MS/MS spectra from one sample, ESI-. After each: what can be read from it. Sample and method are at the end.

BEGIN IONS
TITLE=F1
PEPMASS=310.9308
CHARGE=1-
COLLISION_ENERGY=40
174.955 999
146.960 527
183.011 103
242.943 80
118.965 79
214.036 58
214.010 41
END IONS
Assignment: Reads as inorganic or metal-containing ion. Retention time: 8.7 min.

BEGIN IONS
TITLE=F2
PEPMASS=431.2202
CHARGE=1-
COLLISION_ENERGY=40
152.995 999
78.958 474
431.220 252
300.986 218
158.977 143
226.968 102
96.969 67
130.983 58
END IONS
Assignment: Tentatively the lipid LPA 18:3 (C21H37O7P, [M-H]-). The spectrum may be mixed. Retention time: 8.7 min.
Fragment ions: 78.958 = O3P-; 96.969 = H2O4P-; 152.995 = C3H6O5P-; 431.220 = C21H36O7P- (precursor)

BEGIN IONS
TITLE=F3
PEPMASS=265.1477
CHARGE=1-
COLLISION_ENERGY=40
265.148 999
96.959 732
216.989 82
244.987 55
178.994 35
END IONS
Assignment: Tentative formulas, best first: C12H25O4S- (42% of fragment height). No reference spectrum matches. Retention time: 8.7 min.

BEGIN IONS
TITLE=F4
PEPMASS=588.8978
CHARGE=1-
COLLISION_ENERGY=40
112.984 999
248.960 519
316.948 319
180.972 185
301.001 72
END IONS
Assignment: Reads as inorganic or metal-containing ion. Retention time: 8.7 min.

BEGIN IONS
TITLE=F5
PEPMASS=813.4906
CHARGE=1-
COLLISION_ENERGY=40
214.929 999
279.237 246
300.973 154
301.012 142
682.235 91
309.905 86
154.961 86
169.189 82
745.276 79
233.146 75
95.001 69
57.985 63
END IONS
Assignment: Tentative composition C43H74O12P-. Another ion of the same compound would help confirm this. Much of the strong signal is not assigned to this ion. The spectrum may be mixed. Retention time: 8.7 min.

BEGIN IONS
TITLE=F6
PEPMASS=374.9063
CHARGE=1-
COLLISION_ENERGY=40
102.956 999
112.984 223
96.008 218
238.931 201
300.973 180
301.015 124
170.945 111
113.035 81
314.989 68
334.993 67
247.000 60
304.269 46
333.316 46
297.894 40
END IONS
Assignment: Likely salt cluster ion: C5H5O10ClNa5-. A better scan would help confirm this. Retention time: 8.7 min.

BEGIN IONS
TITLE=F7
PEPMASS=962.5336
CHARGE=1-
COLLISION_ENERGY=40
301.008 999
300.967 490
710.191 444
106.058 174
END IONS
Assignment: Tentative composition C47H80NO19-. A better scan would help confirm this. Retention time: 8.7 min.

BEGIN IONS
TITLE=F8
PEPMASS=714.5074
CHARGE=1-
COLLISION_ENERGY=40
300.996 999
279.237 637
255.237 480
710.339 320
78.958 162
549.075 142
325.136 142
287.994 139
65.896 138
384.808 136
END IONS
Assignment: The ion is C39H73NO8P-. A better scan would help confirm this. Much of the strong signal is not assigned to this ion. The spectrum may be mixed. Retention time: 8.7 min.

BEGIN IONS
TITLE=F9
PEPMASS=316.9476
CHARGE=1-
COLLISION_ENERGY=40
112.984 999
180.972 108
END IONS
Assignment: Likely salt cluster ion: C5HO6F6Na2-. Retention time: 8.7 min.

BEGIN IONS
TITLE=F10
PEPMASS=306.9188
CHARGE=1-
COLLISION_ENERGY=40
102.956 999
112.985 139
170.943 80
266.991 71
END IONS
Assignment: Reads as inorganic or metal-containing ion. Retention time: 8.7 min.

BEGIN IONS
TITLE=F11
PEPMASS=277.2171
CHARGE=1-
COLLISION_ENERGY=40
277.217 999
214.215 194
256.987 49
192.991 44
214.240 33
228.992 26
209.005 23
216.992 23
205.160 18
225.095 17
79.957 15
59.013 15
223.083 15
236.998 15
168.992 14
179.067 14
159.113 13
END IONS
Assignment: No confident formula. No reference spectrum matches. Retention time: 8.7 min.

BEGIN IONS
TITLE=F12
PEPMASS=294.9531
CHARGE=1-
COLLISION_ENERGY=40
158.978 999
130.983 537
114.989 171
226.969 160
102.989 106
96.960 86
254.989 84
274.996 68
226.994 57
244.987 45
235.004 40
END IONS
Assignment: Reads as inorganic or metal-containing ion. Retention time: 8.7 min.

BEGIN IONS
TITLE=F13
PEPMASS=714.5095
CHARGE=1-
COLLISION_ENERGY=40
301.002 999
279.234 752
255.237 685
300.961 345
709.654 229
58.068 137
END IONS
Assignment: Tentative composition C39H73NO8P-. The spectrum may be mixed. Retention time: 8.8 min.

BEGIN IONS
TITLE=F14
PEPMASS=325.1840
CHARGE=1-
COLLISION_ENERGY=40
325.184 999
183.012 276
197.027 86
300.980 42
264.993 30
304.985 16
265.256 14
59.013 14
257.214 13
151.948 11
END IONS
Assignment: Tentative formulas, best first: C18H29O3S- (48% of fragment height). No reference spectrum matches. Retention time: 8.8 min.

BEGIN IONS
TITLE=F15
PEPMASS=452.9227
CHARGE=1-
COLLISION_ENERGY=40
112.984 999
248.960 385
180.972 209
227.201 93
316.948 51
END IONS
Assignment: Reads as inorganic or metal-containing ion. Retention time: 8.8 min.

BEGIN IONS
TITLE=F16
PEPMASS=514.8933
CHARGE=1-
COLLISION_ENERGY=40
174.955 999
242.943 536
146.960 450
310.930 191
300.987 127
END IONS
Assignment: Reads as inorganic or metal-containing ion. A better scan would help confirm this. Retention time: 8.8 min.

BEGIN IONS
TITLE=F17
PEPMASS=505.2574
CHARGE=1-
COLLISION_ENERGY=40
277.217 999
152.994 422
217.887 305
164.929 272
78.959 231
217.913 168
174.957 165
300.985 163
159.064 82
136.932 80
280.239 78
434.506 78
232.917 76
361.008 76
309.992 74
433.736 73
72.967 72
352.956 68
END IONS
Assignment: The ion is C24H42O9P-. Retention time: 8.8 min.

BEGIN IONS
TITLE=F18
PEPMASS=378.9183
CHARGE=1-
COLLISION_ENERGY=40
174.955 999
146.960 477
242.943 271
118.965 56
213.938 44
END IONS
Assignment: Reads as inorganic or metal-containing ion. Retention time: 8.8 min.

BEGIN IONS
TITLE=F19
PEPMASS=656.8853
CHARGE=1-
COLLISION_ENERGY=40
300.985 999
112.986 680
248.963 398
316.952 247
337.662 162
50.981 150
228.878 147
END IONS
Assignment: Reads as inorganic or metal-containing ion. Retention time: 8.8 min.

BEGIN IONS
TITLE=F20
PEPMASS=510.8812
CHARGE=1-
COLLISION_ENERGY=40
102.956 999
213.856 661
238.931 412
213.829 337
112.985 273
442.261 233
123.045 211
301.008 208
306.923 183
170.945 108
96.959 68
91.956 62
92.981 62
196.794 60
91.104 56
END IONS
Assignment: Reads as inorganic or metal-containing ion. A better scan would help confirm this. The spectrum may be mixed. Retention time: 8.8 min.

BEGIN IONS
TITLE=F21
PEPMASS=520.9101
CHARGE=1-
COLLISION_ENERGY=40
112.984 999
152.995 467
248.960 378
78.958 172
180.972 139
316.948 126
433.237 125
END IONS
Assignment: Reads as inorganic or metal-containing ion. Retention time: 8.8 min.

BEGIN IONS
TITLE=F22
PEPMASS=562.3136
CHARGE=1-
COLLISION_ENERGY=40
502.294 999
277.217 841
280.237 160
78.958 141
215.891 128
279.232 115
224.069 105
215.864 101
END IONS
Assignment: Tentative composition C27H49NO9P-. A better scan would help confirm this. Retention time: 8.8 min.

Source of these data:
Organism or sample type: Triticum aestivum
Mass spectrometer: Thermo Q Exactive HF-X Orbitrap
Run details: material: grain; strain: Zhengmai 7698; method: negative polarity, C18; extract: 80% methanol; chromatography: Reversed phase; Thermo Hypersil GOLD C18 (100 x 2.1mm, 1.9um); sample source: wheat grains
Data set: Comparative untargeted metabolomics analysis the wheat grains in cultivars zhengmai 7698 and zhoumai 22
